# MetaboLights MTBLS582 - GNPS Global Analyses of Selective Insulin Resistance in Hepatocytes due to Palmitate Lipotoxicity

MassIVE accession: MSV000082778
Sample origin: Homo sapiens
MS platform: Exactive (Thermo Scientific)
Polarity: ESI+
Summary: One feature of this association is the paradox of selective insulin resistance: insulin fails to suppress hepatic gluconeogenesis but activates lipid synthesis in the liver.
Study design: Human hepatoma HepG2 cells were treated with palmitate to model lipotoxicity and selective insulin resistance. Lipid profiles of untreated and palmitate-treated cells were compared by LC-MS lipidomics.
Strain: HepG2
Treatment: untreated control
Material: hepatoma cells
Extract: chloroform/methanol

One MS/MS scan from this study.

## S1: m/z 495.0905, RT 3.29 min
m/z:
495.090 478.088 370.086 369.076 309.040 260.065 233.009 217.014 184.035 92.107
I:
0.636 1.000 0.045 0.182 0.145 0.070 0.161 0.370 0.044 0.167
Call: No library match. No formula scored well.
